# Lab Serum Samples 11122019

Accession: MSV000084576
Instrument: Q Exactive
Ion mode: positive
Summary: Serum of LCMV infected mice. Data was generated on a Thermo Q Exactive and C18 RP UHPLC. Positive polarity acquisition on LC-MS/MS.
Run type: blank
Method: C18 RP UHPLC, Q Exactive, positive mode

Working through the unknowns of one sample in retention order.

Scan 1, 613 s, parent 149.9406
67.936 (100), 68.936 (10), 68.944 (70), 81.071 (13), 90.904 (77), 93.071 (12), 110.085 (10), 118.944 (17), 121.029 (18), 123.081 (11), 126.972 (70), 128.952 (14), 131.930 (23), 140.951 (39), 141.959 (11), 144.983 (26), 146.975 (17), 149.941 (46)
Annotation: Reads as inorganic or metal-containing ion. (p = 0.80)

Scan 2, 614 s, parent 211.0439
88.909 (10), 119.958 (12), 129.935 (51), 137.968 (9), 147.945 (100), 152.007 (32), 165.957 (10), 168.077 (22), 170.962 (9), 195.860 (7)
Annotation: Reads as inorganic or metal-containing ion. (p = 0.80)

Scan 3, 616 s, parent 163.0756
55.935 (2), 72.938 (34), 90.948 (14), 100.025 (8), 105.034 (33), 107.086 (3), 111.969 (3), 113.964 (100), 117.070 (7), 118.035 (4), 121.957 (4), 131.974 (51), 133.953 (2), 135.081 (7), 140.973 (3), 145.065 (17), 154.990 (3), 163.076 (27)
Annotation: Best ion formula, uncertain: C10H11O2+. Much of the strong signal is not assigned to this ion.

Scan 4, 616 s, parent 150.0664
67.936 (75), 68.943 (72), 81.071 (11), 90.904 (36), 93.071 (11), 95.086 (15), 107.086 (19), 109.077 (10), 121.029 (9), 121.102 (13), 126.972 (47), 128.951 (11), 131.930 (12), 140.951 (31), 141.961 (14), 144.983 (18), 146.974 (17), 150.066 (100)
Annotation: Best ion formula, uncertain: C7H8N3O+. The call may need more than this one scan. Much of the strong signal is not assigned to this ion.

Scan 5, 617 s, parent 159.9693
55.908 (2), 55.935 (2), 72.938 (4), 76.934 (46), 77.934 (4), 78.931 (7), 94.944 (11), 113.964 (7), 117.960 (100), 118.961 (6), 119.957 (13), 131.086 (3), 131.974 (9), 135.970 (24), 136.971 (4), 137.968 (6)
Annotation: Reads as inorganic or metal-containing ion. (p = 0.80)

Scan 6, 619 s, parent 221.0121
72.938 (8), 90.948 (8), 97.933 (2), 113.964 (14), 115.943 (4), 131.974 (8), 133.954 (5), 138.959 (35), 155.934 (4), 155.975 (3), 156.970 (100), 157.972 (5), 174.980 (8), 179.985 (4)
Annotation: Reads as inorganic or metal-containing ion. (p = 0.80)

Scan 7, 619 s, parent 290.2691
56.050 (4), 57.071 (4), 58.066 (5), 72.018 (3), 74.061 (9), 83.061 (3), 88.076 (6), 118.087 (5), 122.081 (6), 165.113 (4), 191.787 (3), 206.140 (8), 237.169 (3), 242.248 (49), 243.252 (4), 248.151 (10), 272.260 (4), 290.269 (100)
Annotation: Tentatively N,N-bis(2-hydroxyethyl)dodecan-1-amine oxide, CCCCCCCCCCCC[N+]([O-])(CCO)CCO or a related isomer (C16H35NO3, [M+H]+). Class: Organonitrogen compounds. (p = 0.64).
Peak formulas, by exact mass: 290.269 precursor; 272.260 C16H34NO2+ loss of H2O; 242.248 C15H32NO+ loss of CH4O2; 122.081 C4H12NO3+; 118.087 C5H12NO2+; 88.076 C4H10NO+; 74.061 C3H8NO+; 58.066 C3H8N+; 57.071 C4H9+; 56.050 C3H6N+
Chance of each structure for C16H35NO3 [M+H]+: N,N-bis(2-hydroxyethyl)dodecan-1-amine oxide, CCCCCCCCCCCC[N+]([O-])(CCO)CCO 0.64; other 0.36

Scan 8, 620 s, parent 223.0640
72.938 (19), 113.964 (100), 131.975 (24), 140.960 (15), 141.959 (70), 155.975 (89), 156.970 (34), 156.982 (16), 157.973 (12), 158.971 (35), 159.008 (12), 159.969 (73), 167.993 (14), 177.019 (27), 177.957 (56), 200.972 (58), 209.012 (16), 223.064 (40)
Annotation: Reads as inorganic or metal-containing ion. (p = 0.80)

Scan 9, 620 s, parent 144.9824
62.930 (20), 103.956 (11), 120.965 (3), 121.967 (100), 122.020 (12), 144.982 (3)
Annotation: Reads as inorganic or metal-containing ion. (p = 0.80)

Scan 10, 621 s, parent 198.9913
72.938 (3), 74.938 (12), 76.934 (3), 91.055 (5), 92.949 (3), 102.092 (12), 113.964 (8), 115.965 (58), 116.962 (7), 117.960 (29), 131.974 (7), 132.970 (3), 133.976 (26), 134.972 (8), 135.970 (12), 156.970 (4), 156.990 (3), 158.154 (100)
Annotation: Reads as inorganic or metal-containing ion. (p = 0.80)

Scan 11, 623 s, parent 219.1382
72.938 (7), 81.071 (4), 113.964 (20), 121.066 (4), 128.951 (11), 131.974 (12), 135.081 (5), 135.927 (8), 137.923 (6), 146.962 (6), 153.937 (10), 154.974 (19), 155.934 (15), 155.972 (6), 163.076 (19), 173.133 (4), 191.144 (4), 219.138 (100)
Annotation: Best ion formula, uncertain: C14H19O2+. The call may need more than this one scan.

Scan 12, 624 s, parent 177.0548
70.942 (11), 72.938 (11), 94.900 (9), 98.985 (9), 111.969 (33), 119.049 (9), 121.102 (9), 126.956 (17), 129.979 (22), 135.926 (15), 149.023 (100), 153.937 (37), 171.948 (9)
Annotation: Best ion formula, uncertain: C10H9O3+.

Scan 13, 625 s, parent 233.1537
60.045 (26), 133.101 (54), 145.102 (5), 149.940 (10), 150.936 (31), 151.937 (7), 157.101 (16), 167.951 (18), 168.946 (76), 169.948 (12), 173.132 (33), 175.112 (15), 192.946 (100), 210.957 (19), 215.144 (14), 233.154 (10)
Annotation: Ion formula C15H21O2+; adduct and structure open. Much of the strong signal is not assigned to this ion.

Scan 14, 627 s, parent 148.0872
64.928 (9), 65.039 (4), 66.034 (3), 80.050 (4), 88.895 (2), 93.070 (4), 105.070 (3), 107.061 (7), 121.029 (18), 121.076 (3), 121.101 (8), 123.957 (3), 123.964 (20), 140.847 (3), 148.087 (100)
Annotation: Best ion formula, uncertain: C8H10N3+.

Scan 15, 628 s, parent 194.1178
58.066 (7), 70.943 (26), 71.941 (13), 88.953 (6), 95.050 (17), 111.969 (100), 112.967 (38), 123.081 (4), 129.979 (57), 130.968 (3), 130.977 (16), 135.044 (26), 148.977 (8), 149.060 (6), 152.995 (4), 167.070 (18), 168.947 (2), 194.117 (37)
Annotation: Best ion formula, uncertain: C11H16NO2+. Much of the strong signal is not assigned to this ion.

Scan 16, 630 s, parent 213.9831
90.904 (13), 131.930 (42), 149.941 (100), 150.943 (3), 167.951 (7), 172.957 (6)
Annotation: Reads as inorganic or metal-containing ion. (p = 0.80)

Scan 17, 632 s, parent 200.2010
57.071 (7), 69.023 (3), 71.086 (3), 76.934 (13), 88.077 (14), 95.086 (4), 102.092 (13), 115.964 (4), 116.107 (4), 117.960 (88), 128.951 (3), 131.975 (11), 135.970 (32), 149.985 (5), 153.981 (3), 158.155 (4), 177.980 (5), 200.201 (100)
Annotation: C12H26NO+; most likely C12H25NO as [M+H]+. No structure assigned. Much of the strong signal is not assigned to this ion.

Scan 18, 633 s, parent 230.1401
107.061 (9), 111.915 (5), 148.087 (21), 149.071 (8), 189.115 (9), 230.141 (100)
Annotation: Ion formula C12H16N5+; adduct and structure open. This scan alone may not settle the call. (p = 0.98).
Peak formulas, by exact mass: 230.141 precursor; 189.115 C10H13N4+ loss of C2H3N; 149.071 C6H7N5+•; 148.087 C8H10N3+ loss of C4H6N2; 107.061 C6H7N2+

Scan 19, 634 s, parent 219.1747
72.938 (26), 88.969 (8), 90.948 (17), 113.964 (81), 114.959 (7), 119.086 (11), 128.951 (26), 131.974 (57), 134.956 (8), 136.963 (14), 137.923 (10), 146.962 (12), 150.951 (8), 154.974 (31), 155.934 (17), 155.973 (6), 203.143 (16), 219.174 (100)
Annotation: Reads as inorganic or metal-containing ion. (p = 0.80)

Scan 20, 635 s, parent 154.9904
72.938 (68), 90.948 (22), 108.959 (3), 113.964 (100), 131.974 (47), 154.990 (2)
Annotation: Reads as inorganic or metal-containing ion. (p = 0.80)

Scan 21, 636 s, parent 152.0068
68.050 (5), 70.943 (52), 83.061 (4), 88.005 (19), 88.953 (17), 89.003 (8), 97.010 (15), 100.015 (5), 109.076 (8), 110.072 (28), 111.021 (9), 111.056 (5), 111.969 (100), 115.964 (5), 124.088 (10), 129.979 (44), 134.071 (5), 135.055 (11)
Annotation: Ion formula C3H3N3NaO3+; adduct and structure open. Another ion of the same compound would help confirm this. Much of the strong signal is not assigned to this ion.

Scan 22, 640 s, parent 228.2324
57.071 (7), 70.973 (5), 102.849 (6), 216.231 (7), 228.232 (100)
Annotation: Best ion formula, uncertain: C14H30NO+.

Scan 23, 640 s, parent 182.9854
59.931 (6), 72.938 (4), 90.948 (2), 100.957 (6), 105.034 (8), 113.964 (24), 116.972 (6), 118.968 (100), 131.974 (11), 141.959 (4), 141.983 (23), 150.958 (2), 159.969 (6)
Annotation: Reads as inorganic or metal-containing ion. (p = 0.80)

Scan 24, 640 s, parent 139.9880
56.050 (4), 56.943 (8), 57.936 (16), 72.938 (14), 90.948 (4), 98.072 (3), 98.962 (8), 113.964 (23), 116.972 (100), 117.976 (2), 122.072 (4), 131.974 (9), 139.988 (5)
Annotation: Reads as inorganic or metal-containing ion. (p = 0.80)

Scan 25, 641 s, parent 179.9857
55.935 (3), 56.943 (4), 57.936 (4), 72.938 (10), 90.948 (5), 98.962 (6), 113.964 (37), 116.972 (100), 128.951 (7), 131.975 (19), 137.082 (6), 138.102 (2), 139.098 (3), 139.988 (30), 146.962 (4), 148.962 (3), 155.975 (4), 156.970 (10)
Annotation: Reads as iron adduct ion (FeC5H6N3O+). (p = 0.97)
